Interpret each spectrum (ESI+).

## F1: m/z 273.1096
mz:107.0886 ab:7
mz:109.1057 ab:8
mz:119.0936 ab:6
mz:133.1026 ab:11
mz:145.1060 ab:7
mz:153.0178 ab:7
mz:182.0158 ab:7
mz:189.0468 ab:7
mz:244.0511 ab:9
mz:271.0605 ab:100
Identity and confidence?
By mass alone: 133.1026 C10H13+. Elutes at 4.2 min.

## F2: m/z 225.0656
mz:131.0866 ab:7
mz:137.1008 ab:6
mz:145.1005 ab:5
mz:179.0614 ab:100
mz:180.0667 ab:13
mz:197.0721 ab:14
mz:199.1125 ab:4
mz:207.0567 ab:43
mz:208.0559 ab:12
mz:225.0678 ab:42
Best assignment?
[M+H]+ of C13H8N2O2; best candidate, uncertain: phenazine-1-carboxylic acid, O=C(O)c1cccc2nc3ccccc3nc12. Likely class: Diazanaphthalenes. Estimated probability 0.58. Elutes at 4.2 min.
Annotated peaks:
  225.0678 C13H9N2O2+ (precursor)
  207.0567 C13H7N2O+ (loss of H2O)
  197.0721 C12H9N2O+ (loss of CO)
  179.0614 C12H7N2+ (loss of CH2O2)
Candidates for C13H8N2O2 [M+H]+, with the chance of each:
  phenazine-1-carboxylic acid, O=C(O)c1cccc2nc3ccccc3nc12, p=0.58
  other, p=0.42

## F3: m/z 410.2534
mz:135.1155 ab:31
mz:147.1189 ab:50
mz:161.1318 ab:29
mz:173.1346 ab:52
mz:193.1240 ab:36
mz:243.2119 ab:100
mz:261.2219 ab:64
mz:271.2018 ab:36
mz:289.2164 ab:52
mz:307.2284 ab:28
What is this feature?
Tentative composition C22H36NO6+. Elutes at 4.3 min.

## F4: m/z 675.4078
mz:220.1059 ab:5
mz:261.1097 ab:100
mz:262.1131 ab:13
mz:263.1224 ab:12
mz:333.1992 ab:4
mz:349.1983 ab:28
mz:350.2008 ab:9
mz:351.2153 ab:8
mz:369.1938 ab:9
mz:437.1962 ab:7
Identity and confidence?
Tentative composition C36H60NaO10+. Estimated probability 0.87. Elutes at 5.4 min.
Annotated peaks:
  369.1938 C19H29O7+
  351.2153 C18H32NaO5+
  261.1097 C13H18NaO4+

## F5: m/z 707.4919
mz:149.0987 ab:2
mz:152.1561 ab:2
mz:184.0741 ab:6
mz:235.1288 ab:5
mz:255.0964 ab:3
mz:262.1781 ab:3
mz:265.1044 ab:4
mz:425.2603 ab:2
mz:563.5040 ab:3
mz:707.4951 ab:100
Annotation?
Unassigned. Elutes at 6.9 min.

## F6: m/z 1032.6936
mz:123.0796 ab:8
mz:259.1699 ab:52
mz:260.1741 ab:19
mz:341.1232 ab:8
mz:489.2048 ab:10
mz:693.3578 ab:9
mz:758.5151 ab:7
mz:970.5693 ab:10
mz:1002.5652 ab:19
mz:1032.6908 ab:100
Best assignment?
No confident match or formula. Elutes at 7.8 min.

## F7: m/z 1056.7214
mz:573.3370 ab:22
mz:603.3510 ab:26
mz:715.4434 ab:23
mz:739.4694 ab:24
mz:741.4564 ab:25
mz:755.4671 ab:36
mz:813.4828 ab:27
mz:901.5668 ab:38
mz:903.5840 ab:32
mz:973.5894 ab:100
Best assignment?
Not annotated. Elutes at 8.2 min.

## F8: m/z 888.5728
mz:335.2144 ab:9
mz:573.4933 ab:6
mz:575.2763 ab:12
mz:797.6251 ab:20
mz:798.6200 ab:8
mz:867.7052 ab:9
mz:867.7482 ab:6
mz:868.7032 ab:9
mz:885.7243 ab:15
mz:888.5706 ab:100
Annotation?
Tentative composition C55H75N4O6+. The selected precursor is its M+1 isotope peak. Elutes at 10.8 min.

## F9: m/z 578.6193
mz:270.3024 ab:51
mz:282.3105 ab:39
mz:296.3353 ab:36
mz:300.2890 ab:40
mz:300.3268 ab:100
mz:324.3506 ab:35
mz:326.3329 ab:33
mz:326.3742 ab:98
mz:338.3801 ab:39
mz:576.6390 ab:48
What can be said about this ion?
Tentative composition C39H80NO+. This scan alone may not settle the call. Elutes at 11.2 min.

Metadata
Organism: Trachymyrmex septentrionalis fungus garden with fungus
Acquired on: maXis
Strain: JKS1884
Material: fungus garden
Extract: dichloromethane-methanol 2:1
Method: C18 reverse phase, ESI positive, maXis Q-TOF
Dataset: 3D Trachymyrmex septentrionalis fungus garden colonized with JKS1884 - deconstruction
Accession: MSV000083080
